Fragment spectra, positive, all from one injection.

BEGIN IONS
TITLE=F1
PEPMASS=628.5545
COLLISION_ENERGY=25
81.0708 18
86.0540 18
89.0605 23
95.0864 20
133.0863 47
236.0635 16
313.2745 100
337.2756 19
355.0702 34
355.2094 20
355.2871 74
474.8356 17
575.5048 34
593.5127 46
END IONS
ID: Ion formula C37H74NO6+; adduct and structure open. This scan alone may not settle the call. Observed at 5.1 min.

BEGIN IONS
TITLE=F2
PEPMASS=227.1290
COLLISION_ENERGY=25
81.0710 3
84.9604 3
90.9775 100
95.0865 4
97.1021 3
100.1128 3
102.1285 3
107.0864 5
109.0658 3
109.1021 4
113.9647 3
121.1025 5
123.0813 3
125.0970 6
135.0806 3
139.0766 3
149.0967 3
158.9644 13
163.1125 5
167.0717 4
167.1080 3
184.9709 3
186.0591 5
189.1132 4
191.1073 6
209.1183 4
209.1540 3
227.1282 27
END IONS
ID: Tentative composition C12H19O4+. Some main peaks are unassigned, so the spectrum may be mixed. The spectrum may be mixed. Observed at 5.1 min.

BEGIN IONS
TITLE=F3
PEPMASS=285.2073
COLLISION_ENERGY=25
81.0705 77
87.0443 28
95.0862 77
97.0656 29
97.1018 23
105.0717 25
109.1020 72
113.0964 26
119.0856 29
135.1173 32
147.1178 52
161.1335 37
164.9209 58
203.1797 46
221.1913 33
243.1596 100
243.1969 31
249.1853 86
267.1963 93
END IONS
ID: Ion formula C16H29O4+; adduct and structure open. The spectrum may be mixed. Observed at 5.1 min.
Peak formulas, by exact mass: m/z 243.1969 C14H27O3+ (C2H2O lost) | m/z 221.1913 C15H25O+ (CH2O2 + H2O lost) | m/z 147.1178 C11H15+ | m/z 135.1173 C10H15+ | m/z 119.0856 C9H11+ | m/z 113.0964 C7H13O+ | m/z 109.1020 C8H13+ | m/z 105.0717 C8H9+ | m/z 97.1018 C7H13+ | m/z 97.0656 C6H9O+ | m/z 95.0862 C7H11+ | m/z 87.0443 C4H7O2+ | m/z 81.0705 C6H9+

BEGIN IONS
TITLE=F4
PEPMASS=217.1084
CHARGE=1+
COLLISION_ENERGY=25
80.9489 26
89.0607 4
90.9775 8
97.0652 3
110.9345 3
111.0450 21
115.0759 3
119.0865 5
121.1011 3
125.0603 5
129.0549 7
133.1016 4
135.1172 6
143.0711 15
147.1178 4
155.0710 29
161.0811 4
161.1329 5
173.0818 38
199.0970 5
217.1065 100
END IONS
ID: Small ions: 147.1178 C11H15+, 111.0450 C6H7O2+, 89.0607 C4H9O2+. Observed at 5.1 min.

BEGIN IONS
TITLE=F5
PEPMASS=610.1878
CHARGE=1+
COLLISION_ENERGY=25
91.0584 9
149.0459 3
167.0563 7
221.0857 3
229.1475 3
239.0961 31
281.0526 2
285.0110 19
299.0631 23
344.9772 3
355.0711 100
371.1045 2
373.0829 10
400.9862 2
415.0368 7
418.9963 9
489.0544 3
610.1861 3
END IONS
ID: Reads as siloxane background ion. Observed at 5.2 min.

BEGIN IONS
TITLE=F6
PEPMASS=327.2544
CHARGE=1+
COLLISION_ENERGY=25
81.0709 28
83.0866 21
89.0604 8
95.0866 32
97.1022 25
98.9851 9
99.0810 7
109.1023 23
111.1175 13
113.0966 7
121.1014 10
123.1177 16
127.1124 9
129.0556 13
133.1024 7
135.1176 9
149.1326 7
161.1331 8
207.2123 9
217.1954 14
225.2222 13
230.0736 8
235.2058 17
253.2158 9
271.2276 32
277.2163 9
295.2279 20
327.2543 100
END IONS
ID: Ion formula C19H35O4+; adduct and structure open. This scan alone may not settle the call. Observed at 5.2 min.
Peak formulas, by exact mass: m/z 327.2543 C19H35O4+ precursor | m/z 207.2123 C15H27+ | m/z 161.1331 C12H17+ | m/z 135.1176 C10H15+ | m/z 133.1024 C10H13+ | m/z 129.0556 C6H9O3+ | m/z 127.1124 C8H15O+ | m/z 123.1177 C9H15+ | m/z 121.1014 C9H13+ | m/z 113.0966 C7H13O+ | m/z 111.1175 C8H15+ | m/z 109.1023 C8H13+ | m/z 99.0810 C6H11O+ | m/z 97.1022 C7H13+ | m/z 95.0866 C7H11+ | m/z 83.0866 C6H11+ | m/z 81.0709 C6H9+

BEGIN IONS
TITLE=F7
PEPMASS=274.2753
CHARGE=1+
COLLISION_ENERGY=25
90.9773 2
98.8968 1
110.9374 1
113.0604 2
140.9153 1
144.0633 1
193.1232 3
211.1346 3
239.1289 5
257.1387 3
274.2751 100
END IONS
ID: Tentative composition C16H36NO2+. Observed at 5.2 min.

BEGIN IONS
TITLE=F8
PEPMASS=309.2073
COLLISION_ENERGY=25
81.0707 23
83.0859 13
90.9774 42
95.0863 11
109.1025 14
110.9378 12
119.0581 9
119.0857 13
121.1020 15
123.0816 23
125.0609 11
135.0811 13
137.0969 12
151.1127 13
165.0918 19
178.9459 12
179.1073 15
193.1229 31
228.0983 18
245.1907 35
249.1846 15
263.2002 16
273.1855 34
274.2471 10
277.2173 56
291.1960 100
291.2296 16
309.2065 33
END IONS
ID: Tentative composition C18H29O4+. This spectrum alone may not be enough to confirm it. The spectrum may be mixed. Observed at 5.2 min.

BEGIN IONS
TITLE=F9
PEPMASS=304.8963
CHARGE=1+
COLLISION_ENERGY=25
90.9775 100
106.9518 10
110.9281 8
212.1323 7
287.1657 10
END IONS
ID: Reads as inorganic or metal-containing ion. This scan alone may not settle the call. Observed at 5.2 min.

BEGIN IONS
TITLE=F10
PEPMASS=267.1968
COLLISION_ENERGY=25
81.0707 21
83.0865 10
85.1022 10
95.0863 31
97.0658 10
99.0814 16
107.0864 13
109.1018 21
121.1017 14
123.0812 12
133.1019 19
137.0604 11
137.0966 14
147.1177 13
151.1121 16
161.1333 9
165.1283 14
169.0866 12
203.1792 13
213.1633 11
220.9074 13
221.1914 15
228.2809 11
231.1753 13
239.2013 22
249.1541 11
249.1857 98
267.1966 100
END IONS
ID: Ion formula C16H27O3+; adduct and structure open. Observed at 5.2 min.
Peak formulas, by exact mass: m/z 267.1966 C16H27O3+ precursor | m/z 221.1914 C15H25O+ (CH2O2 lost) | m/z 169.0866 C9H13O3+ (C7H14 lost) | m/z 165.1283 C11H17O+ | m/z 161.1333 C12H17+ | m/z 151.1121 C10H15O+ | m/z 147.1177 C11H15+ | m/z 137.0966 C9H13O+ | m/z 137.0604 C8H9O2+ | m/z 133.1019 C10H13+ | m/z 123.0812 C8H11O+ | m/z 121.1017 C9H13+ | m/z 109.1018 C8H13+ | m/z 107.0864 C8H11+ | m/z 99.0814 C6H11O+ | m/z 97.0658 C6H9O+ | m/z 95.0863 C7H11+ | m/z 85.1022 C6H13+ | m/z 83.0865 C6H11+ | m/z 81.0707 C6H9+

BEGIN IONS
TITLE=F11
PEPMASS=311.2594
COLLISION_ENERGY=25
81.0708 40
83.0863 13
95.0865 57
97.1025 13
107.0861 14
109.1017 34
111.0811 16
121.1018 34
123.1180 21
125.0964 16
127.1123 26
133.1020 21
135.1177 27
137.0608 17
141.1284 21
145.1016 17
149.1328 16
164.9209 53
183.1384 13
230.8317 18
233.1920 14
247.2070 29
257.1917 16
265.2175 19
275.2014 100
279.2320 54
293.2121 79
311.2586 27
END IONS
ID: Ion formula C19H35O3+; adduct and structure open. This scan alone may not settle the call. The spectrum may be mixed. Observed at 5.2 min.
Peak formulas, by exact mass: m/z 311.2586 C19H35O3+ precursor | m/z 265.2175 C17H29O2+ (C2H6O lost) | m/z 247.2070 C17H27O+ (C2H8O2 lost) | m/z 233.1920 C16H25O+ (C3H10O2 lost) | m/z 149.1328 C11H17+ | m/z 145.1016 C11H13+ | m/z 141.1284 C9H17O+ | m/z 137.0608 C8H9O2+ | m/z 135.1177 C10H15+ | m/z 133.1020 C10H13+ | m/z 127.1123 C8H15O+ | m/z 125.0964 C8H13O+ | m/z 123.1180 C9H15+ | m/z 121.1018 C9H13+ | m/z 111.0811 C7H11O+ | m/z 109.1017 C8H13+ | m/z 107.0861 C8H11+ | m/z 97.1025 C7H13+ | m/z 95.0865 C7H11+ | m/z 83.0863 C6H11+ | m/z 81.0708 C6H9+

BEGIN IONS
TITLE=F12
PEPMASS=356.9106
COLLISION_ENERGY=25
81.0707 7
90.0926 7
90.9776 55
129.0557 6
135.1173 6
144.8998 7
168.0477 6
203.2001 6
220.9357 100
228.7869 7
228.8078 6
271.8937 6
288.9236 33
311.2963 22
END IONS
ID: Small ions: 129.0557 C6H9O3+, 90.0926 C4H12NO+, 81.0707 C6H9+. Observed at 5.2 min.

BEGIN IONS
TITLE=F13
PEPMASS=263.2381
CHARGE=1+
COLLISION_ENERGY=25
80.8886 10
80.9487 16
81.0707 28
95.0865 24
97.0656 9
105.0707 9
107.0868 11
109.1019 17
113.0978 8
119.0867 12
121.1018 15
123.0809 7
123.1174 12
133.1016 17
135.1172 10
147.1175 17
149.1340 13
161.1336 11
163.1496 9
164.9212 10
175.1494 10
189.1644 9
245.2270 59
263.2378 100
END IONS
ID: Ion formula C18H31O+; adduct and structure open. Class: Fatty Acyls. Observed at 5.2 min.
Peak formulas, by exact mass: m/z 263.2378 C18H31O+ precursor | m/z 175.1494 C13H19+ (C5H12O lost) | m/z 163.1496 C12H19+ | m/z 161.1336 C12H17+ | m/z 149.1340 C11H17+ | m/z 147.1175 C11H15+ | m/z 135.1172 C10H15+ | m/z 133.1016 C10H13+ | m/z 123.1174 C9H15+ | m/z 123.0809 C8H11O+ | m/z 121.1018 C9H13+ | m/z 119.0867 C9H11+ | m/z 113.0978 C7H13O+ | m/z 109.1019 C8H13+ | m/z 107.0868 C8H11+ | m/z 105.0707 C8H9+ | m/z 97.0656 C6H9O+ | m/z 95.0865 C7H11+ | m/z 81.0707 C6H9+

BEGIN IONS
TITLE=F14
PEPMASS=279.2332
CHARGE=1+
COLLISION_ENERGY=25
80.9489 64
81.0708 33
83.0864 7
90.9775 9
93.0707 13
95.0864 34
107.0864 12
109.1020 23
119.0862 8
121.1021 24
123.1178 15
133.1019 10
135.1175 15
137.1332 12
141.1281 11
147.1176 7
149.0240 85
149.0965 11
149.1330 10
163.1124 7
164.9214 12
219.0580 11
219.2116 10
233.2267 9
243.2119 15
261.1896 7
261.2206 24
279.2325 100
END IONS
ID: Ion formula C18H31O2+; adduct and structure open. Class: Fatty Acyls. The spectrum may be mixed. Observed at 5.2 min.
Peak formulas, by exact mass: m/z 279.2325 C18H31O2+ precursor | m/z 243.2119 C18H27+ (2 H2O lost) | m/z 219.2116 C16H27+ (C2H4O2 lost) | m/z 163.1124 C11H15O+ | m/z 149.1330 C11H17+ | m/z 149.0965 C10H13O+ | m/z 147.1176 C11H15+ | m/z 141.1281 C9H17O+ | m/z 137.1332 C10H17+ | m/z 135.1175 C10H15+ | m/z 133.1019 C10H13+ | m/z 123.1178 C9H15+ | m/z 121.1021 C9H13+ | m/z 119.0862 C9H11+ | m/z 109.1020 C8H13+ | m/z 107.0864 C8H11+ | m/z 95.0864 C7H11+ | m/z 93.0707 C7H9+ | m/z 83.0864 C6H11+ | m/z 81.0708 C6H9+

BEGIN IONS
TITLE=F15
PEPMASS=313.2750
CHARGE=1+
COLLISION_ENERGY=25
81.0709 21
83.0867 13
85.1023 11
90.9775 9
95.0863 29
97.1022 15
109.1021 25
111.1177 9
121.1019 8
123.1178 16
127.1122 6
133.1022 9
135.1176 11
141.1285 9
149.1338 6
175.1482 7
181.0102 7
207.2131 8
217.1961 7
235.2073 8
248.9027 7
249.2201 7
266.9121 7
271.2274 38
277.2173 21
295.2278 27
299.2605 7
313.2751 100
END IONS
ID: Ion formula C19H37O3+; adduct and structure open. May be an in-source fragment. The spectrum may be mixed. Observed at 5.2 min.
Peak formulas, by exact mass: m/z 313.2751 C19H37O3+ precursor | m/z 299.2605 C18H35O3+ (CH2 lost) | m/z 235.2073 C16H27O+ (C3H10O2 lost) | m/z 217.1961 C16H25+ (C3H12O3 lost) | m/z 207.2131 C15H27+ | m/z 149.1338 C11H17+ | m/z 141.1285 C9H17O+ | m/z 135.1176 C10H15+ | m/z 133.1022 C10H13+ | m/z 127.1122 C8H15O+ | m/z 123.1178 C9H15+ | m/z 121.1019 C9H13+ | m/z 111.1177 C8H15+ | m/z 109.1021 C8H13+ | m/z 97.1022 C7H13+ | m/z 95.0863 C7H11+ | m/z 85.1023 C6H13+ | m/z 83.0867 C6H11+ | m/z 81.0709 C6H9+

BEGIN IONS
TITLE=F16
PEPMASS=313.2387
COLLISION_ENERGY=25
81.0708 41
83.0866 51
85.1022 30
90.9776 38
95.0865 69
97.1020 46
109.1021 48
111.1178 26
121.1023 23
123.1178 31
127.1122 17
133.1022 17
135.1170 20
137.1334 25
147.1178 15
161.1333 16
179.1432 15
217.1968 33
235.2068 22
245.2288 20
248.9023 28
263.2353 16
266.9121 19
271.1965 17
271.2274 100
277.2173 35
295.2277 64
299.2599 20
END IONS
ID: Ion formula C18H33O4+; adduct and structure open. The spectrum may be mixed. Observed at 5.2 min.
Peak formulas, by exact mass: m/z 235.2068 C16H27O+ (C2H6O3 lost) | m/z 217.1968 C16H25+ (C2H8O4 lost) | m/z 161.1333 C12H17+ | m/z 147.1178 C11H15+ | m/z 137.1334 C10H17+ | m/z 135.1170 C10H15+ | m/z 133.1022 C10H13+ | m/z 127.1122 C8H15O+ | m/z 123.1178 C9H15+ | m/z 121.1023 C9H13+ | m/z 111.1178 C8H15+ | m/z 109.1021 C8H13+ | m/z 97.1020 C7H13+ | m/z 95.0865 C7H11+ | m/z 85.1022 C6H13+ | m/z 83.0866 C6H11+ | m/z 81.0708 C6H9+

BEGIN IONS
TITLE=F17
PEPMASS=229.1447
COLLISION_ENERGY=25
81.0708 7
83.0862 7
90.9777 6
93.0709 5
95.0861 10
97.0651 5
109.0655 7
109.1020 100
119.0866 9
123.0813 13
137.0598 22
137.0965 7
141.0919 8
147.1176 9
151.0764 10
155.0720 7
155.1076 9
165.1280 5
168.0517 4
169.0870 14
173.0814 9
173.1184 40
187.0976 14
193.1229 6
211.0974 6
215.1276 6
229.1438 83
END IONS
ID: Neutral losses: C3H6 to 187.0976. Ranked ion formulas (unconfirmed): C12H21O4+, score 0.81. If right, neutral C12H20O4, [M+H]+. Under C12H21O4+: peaks explained: 187.0976 C9H15O4+, 173.1184 C9H17O3+, 173.0814 C8H13O4+, 169.0870 C9H13O3+, 165.1280 C11H17O+, 155.1076 C9H15O2+, 155.0720 C8H11O3+, 151.0764 C9H11O2+, 147.1176 C11H15+, 141.0919 C8H13O2+, 137.0965 C9H13O+, 123.0813 C8H11O+, 119.0866 C9H11+, 109.1020 C8H13+, 109.0655 C7H9O+, 97.0651 C6H9O+, 95.0861 C7H11+, 93.0709 C7H9+, 83.0862 C6H11+, 81.0708 C6H9+. Observed at 5.2 min.

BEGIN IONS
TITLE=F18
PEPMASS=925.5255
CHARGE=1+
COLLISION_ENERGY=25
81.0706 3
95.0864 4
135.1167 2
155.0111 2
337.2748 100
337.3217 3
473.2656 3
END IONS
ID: Ion formula C45H83O15P2+; adduct and structure open. Observed at 5.2 min.

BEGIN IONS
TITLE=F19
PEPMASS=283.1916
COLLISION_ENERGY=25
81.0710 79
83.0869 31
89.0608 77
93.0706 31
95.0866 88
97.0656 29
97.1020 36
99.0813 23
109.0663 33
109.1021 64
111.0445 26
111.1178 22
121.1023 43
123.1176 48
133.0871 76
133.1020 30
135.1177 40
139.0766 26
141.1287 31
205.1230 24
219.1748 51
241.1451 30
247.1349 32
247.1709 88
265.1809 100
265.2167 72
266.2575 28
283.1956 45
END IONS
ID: C16H27O4+; most likely C16H26O4 as [M+H]+. No structure assigned. The spectrum may be mixed. Observed at 5.2 min.
Peak formulas, by exact mass: m/z 283.1956 C16H27O4+ precursor | m/z 247.1709 C16H23O2+ (2 H2O lost) | m/z 241.1451 C13H21O4+ (C3H6 lost) | m/z 141.1287 C9H17O+ | m/z 139.0766 C8H11O2+ | m/z 135.1177 C10H15+ | m/z 133.1020 C10H13+ | m/z 123.1176 C9H15+ | m/z 121.1023 C9H13+ | m/z 111.1178 C8H15+ | m/z 111.0445 C6H7O2+ | m/z 109.1021 C8H13+ | m/z 109.0663 C7H9O+ | m/z 99.0813 C6H11O+ | m/z 97.1020 C7H13+ | m/z 97.0656 C6H9O+ | m/z 95.0866 C7H11+ | m/z 93.0706 C7H9+ | m/z 83.0869 C6H11+ | m/z 81.0710 C6H9+

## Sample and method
Organism: Mus musculus
Mass spectrometer: Thermo Q Exactive Plus Orbitrap
Material: liver
Genotype: LBP overexpression knock-in (LBP KI/KI)
Method: positive mode, reversed phase C18
Time: 16 weeks
Treatment: high-fat diet
Sample: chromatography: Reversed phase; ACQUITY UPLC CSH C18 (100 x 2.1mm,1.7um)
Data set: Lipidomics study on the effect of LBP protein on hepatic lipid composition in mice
